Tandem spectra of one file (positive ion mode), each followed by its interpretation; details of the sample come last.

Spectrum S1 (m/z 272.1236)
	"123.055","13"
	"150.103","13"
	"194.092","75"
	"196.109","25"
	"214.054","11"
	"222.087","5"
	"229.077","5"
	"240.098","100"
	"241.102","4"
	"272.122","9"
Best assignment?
Ion C11H18N3O5+, likely [M+H]+ of C11H17N3O5; structure open. Retention time: 0.4 min.
Candidates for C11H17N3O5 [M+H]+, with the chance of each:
  COC(C)C(NC(Cc1cnc[nH]1)C(=O)O)C(=O)O (in silico): 14%
  none of these: 86%
Assigned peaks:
  123.055 C6H7N2O+
  150.103 C8H12N3+
  194.092 C9H12N3O2+ loss of C2H6O3
  196.109 C9H14N3O2+ loss of C2H4O3
  222.087 C10H12N3O3+ loss of CH6O2
  240.098 C10H14N3O4+ loss of CH4O
  272.122 C11H18N3O5+ precursor

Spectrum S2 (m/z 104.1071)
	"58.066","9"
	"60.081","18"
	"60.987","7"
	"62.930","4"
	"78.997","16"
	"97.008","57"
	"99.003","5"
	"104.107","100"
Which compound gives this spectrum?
Composition C5H14NO+; not identified further. Retention time: 1.4 min.

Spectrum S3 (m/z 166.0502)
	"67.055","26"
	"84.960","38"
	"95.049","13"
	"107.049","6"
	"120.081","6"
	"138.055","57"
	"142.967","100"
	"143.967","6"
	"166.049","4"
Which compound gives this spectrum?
Composition C8H8NO3+; not identified further. This scan alone may not settle the call. Much of the strong signal is not assigned to this ion. Retention time: 1.2 min.

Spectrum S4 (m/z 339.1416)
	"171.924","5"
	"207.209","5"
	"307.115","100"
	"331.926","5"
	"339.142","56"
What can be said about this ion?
Best ion formula, uncertain: C15H24NaO7+. Retention time: 0.6 min.
Assigned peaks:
  307.115 C14H20NaO6+ loss of CH4O
  339.142 C15H24NaO7+ precursor

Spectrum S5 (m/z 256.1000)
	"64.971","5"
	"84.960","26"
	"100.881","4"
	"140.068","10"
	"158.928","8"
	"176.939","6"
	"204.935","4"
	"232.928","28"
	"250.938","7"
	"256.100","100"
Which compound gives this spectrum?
Reads as inorganic or metal-containing ion. Retention time: 1.7 min.

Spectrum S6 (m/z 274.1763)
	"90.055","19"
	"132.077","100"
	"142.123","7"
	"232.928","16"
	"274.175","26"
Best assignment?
Fragments with one fitting formula: 142.123 C8H16NO+, 90.055 C3H8NO2+. Ranked ion formulas (unconfirmed): C12H24N3O4+ 0.46. Retention time: 2.1 min.

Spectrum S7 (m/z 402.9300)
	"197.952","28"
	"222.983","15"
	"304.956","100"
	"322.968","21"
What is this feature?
Reads as inorganic or metal-containing ion. Retention time: 0.3 min.

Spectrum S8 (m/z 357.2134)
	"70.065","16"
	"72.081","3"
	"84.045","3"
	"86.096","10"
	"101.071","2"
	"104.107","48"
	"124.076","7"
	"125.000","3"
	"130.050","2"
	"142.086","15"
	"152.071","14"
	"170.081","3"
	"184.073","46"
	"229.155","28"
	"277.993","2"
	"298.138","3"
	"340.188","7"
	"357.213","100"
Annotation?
Precursor loses NH3 to 340.188. Fragments with one fitting formula: 170.081 C8H12NO3+, 152.071 C8H10NO2+, 142.086 C7H12NO2+, 124.076 C7H10NO+, 104.107 C5H14NO+, 101.071 C4H9N2O+, 86.096 C5H12N+, 84.045 C4H6NO+, 72.081 C4H10N+, 70.065 C4H8N+. Possible markers: 104.107 (choline), 70.065 (proline immonium). Retention time: 0.3 min.

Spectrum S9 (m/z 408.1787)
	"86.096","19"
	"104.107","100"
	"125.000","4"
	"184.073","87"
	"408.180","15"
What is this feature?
Fragments with one fitting formula: 104.107 C5H14NO+, 86.096 C5H12N+. Possible markers: 104.107 (choline). Ranked ion formulas (unconfirmed): C17H31NO8P+ 0.17. Retention time: 2.1 min.

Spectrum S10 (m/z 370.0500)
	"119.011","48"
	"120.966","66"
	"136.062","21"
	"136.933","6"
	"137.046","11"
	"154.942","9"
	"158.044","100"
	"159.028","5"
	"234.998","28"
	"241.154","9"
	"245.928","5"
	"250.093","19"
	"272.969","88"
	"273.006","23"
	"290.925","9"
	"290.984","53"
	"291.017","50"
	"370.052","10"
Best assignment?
Tentatively adenosine 5'-monophosphate, Nc1ncnc2c1ncn2C1OC(COP(=O)(O)O)C(O)C1O or a related isomer (C10H14N5O7P, [M+Na]+). Retention time: 0.3 min.

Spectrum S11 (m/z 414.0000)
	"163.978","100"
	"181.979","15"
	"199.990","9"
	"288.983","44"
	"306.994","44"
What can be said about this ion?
Ranked ion formulas (unconfirmed): C15H7F3N3O6S+ 0.10. Retention time: 0.3 min.

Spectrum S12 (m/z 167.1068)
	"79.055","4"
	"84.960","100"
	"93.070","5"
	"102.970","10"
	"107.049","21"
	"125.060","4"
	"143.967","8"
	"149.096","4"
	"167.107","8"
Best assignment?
Composition C10H15O2+; not identified further. This scan alone may not settle the call. Much of the strong signal is not assigned to this ion. Retention time: 2.1 min.

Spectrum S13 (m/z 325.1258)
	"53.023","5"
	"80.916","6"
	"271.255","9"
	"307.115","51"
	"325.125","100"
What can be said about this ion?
Best ion formula, uncertain: C14H22NaO7+. Retention time: 1.0 min.
Assigned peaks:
  307.115 C14H20NaO6+ loss of H2O
  325.125 C14H22NaO7+ precursor

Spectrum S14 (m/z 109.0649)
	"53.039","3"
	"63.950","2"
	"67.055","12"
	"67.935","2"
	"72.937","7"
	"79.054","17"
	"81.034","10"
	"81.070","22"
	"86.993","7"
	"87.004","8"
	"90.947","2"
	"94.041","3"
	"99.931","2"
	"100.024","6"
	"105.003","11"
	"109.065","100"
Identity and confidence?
Ion C7H9O+, likely [M+H]+ of C7H8O; structure open. Retention time: 2.0 min.
Assigned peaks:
  53.039 C4H5+ loss of C3H4O
  67.055 C5H7+ loss of C2H2O
  79.054 C6H7+ loss of CH2O
  81.034 C5H5O+ loss of C2H4
  81.070 C6H9+ loss of CO
  94.041 C6H6O+•
  109.065 C7H9O+ precursor

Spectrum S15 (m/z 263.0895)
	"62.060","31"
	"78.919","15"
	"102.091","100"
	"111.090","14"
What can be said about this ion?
Best ion formula, uncertain: C12H16NaO5+. This scan alone may not settle the call. Much of the strong signal is not assigned to this ion. Retention time: 2.2 min.

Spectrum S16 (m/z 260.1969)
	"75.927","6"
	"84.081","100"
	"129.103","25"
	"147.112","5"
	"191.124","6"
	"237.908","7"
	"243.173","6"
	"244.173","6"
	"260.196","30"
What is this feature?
Tentatively H-Lys-Leu-OH, CC(C)CC(NC(=O)C(N)CCCCN)C(=O)O or a related isomer (C12H25N3O3, [M+H]+). Retention time: 1.2 min.
Candidates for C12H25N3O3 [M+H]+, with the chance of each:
  H-Lys-Leu-OH, CC(C)CC(NC(=O)C(N)CCCCN)C(=O)O: 56%
  Lysyl-Isoleucine, CCC(C)C(NC(=O)C(N)CCCCN)C(=O)O: 4%
  none of these: 40%
Assigned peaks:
  84.081 C5H10N+
  129.103 C6H13N2O+
  147.112 C6H15N2O2+
  260.196 C12H26N3O3+ precursor

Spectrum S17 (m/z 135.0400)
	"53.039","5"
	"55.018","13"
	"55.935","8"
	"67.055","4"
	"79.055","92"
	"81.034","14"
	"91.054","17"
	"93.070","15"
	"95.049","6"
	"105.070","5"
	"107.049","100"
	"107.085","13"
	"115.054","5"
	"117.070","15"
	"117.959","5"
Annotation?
Fragments with one fitting formula: 95.049 C6H7O+, 81.034 C5H5O+, 79.055 C6H7+. Retention time: 2.4 min.

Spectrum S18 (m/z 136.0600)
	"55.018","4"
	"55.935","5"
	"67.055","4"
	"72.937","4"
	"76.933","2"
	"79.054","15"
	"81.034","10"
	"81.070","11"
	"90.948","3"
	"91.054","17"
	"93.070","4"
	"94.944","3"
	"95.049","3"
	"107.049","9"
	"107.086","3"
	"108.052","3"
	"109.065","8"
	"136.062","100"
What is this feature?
Fragments with one fitting formula: 67.055 C5H7+. Retention time: 2.4 min.

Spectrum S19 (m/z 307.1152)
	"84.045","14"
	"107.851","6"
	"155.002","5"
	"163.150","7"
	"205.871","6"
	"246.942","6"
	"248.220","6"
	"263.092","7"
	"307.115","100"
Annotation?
Best ion formula, uncertain: C14H20NaO6+. This scan alone may not settle the call. Retention time: 2.2 min.

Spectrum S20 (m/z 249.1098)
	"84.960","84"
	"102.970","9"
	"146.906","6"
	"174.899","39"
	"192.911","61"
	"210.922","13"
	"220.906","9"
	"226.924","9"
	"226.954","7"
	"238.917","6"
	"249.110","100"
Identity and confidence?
Reads as inorganic or metal-containing ion. Retention time: 1.9 min.

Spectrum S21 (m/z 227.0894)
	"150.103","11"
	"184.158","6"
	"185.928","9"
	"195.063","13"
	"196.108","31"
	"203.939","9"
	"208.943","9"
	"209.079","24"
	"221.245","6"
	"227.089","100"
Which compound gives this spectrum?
Precursor loses H2O to 209.079, CH4O to 195.063. Fragments with one fitting formula: 150.103 C8H12N3+. Retention time: 0.8 min.

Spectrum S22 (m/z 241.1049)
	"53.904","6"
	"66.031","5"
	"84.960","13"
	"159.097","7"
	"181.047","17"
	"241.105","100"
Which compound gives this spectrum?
Best ion formula, uncertain: C10H18NaO5+. This scan alone may not settle the call. Retention time: 1.4 min.

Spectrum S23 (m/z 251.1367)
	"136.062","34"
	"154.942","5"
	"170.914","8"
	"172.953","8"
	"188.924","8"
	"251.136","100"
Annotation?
Ion C11H20N2NaO3+, likely [M+Na]+ of C11H20N2O3; structure open. This ion alone may not settle the call. Retention time: 0.4 min.
Assigned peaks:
  136.062 C7H8N2O+•
  251.136 C11H20N2NaO3+ precursor

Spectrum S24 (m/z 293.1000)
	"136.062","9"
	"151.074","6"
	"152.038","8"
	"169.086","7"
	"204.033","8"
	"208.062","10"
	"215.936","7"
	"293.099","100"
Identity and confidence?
Best ion formula, uncertain: C13H18NaO6+. This scan alone may not settle the call. Retention time: 0.7 min.

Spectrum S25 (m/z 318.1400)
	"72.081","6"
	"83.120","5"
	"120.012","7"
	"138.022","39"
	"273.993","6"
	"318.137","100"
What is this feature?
Fragments with one fitting formula: 72.081 C4H10N+. Ranked ion formulas (unconfirmed): C17H18F2N3O+ 0.19. Retention time: 2.3 min.

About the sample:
Organism: Mus musculus
Instrument: Q Exactive
Preparation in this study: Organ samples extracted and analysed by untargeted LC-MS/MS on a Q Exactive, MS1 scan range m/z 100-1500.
Material: heart
Sex: female
Project: ABX 3D Mouse Plates 22-28
